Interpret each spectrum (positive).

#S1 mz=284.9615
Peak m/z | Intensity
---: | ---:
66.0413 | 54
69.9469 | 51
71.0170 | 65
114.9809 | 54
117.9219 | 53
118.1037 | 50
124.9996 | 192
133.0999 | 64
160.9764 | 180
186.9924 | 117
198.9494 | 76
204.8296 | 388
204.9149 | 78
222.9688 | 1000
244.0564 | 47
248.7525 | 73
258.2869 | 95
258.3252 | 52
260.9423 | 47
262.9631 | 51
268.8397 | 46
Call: Likely Tris(2-chloroethyl) phosphate, O=P(OCCCl)(OCCCl)OCCCl (C6H12Cl3O4P, [M+H]+). A better scan would help confirm this. Estimated probability 0.87. Eluted at 20.6 min.
Ranked candidates for C6H12Cl3O4P [M+H]+: 87% Tris(2-chloroethyl) phosphate, O=P(OCCCl)(OCCCl)OCCCl; 13% none of these

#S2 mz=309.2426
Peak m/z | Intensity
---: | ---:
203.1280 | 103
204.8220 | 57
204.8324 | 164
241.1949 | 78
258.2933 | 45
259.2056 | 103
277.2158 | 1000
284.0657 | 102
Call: Losses from the precursor: CH4O to 277.2158. Formula candidates: C19H33O3+ 0.16. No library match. Eluted at 20.8 min.

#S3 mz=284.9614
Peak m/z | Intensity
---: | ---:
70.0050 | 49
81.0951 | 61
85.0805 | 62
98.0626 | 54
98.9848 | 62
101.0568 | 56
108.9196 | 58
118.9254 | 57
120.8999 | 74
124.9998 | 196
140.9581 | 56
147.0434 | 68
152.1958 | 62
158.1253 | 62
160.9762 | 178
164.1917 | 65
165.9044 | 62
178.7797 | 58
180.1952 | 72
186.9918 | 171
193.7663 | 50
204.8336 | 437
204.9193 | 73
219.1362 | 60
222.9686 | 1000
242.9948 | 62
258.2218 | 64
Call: Likely Tris(2-chloroethyl) phosphate, O=P(OCCCl)(OCCCl)OCCCl (C6H12Cl3O4P, [M+H]+). Likely class: Organic phosphoric acids and derivatives. A better scan would help confirm this. Estimated probability 0.87. Eluted at 21.8 min.
Ranked candidates for C6H12Cl3O4P [M+H]+: 87% Tris(2-chloroethyl) phosphate, O=P(OCCCl)(OCCCl)OCCCl; 13% none of these

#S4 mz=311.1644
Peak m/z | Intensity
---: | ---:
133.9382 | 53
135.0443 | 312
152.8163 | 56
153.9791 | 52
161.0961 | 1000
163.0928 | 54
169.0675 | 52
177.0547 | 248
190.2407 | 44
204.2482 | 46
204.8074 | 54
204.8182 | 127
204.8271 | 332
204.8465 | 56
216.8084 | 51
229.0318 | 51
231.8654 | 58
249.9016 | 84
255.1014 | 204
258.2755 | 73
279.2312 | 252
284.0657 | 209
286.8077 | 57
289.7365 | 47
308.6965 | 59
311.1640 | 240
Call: Tentatively Avobenzone, COc1ccc(C(=O)CC(=O)c2ccc(C(C)(C)C)cc2)cc1 (C20H22O3, [M+H]+). Estimated probability 0.61. Eluted at 22.0 min.
Ranked candidates for C20H22O3 [M+H]+: 61% Avobenzone, COc1ccc(C(=O)CC(=O)c2ccc(C(C)(C)C)cc2)cc1; 4% COc1ccc(C(O)=CC(=O)c2ccc(C(C)(C)C)cc2)cc1; 35% none of these
Peaks: 135.0443 C8H7O2+; 161.0961 C11H13O+; 177.0547 C10H9O3+; 255.1014 C16H15O3+; 311.1640 C20H23O3+ (precursor)

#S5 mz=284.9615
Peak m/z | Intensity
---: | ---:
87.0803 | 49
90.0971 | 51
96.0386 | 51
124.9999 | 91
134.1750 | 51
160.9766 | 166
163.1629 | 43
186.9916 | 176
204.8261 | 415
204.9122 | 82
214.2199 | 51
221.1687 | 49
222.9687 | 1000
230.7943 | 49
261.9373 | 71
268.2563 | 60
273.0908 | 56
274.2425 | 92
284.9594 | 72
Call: Likely Tris(2-chloroethyl) phosphate, O=P(OCCCl)(OCCCl)OCCCl (C6H12Cl3O4P, [M+H]+). A better scan would help confirm this. Estimated probability 0.87. Eluted at 22.3 min.
Ranked candidates for C6H12Cl3O4P [M+H]+: 87% Tris(2-chloroethyl) phosphate, O=P(OCCCl)(OCCCl)OCCCl; 13% none of these
Peaks: 87.0803 C5H11O+; 284.9594 C6H13Cl3O4P+ (precursor)

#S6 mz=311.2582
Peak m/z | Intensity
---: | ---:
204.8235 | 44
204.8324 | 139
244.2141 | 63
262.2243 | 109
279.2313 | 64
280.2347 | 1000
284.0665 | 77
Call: Composition C19H35O3+; not identified further. A better scan would help confirm this. Much of the strong signal is not assigned to this ion. Eluted at 22.9 min.

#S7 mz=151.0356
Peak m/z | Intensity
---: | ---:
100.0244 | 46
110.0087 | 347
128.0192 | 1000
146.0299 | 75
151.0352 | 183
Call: Reads as magnesium adduct ion (MgC5H7N2O2+). Estimated probability 0.56. Eluted at 37.3 min.

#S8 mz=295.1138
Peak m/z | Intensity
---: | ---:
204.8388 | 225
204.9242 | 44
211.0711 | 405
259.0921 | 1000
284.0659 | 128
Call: Best ion formula, uncertain: C10H19N2O8+. A better scan would help confirm this. Estimated probability 0.70. Eluted at 37.5 min.
Peaks: 211.0711 C9H11N2O4+; 259.0921 C10H15N2O6+

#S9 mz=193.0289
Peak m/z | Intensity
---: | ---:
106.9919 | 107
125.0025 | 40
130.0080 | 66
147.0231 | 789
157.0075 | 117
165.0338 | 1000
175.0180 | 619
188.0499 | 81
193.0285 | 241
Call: Losses from the precursor: H2O to 175.0180, CO to 165.0338, 2 H2O to 157.0075, CH2O2 to 147.0231. No formula scored well. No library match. Eluted at 38.0 min.

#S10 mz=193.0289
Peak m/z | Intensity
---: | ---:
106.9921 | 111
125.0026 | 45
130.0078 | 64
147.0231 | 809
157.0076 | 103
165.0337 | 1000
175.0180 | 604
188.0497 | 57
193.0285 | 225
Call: Losses from the precursor: H2O to 175.0180, CO to 165.0337, 2 H2O to 157.0076, CH2O2 to 147.0231. No formula scored well. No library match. Eluted at 38.4 min.

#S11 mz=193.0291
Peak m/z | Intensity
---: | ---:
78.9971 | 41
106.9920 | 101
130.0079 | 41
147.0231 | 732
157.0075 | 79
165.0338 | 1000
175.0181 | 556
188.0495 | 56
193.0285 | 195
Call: Losses from the precursor: H2O to 175.0181, CO to 165.0338, CH2O2 to 147.0231. No formula scored well. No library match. Eluted at 39.0 min.

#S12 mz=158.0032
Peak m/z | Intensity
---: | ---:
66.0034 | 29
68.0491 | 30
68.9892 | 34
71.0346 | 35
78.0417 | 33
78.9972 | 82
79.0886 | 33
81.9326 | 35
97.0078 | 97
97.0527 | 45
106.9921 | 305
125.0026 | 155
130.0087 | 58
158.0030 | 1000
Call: Losses from the precursor: CO to 130.0087. No formula scored well. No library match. Eluted at 39.7 min.

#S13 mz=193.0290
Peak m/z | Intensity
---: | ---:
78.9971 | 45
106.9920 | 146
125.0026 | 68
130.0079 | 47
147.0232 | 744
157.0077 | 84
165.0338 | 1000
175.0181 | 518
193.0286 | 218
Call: Losses from the precursor: H2O to 175.0181, CO to 165.0338, CH2O2 to 147.0232. No formula scored well. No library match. Eluted at 39.8 min.

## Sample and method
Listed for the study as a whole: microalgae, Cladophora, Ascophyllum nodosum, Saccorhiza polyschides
Mass spectrometer: LTQ Orbitrap
Sample: material: microalgal culture extract; extract: ethyl acetate; strain: CCAP 909-3
Study: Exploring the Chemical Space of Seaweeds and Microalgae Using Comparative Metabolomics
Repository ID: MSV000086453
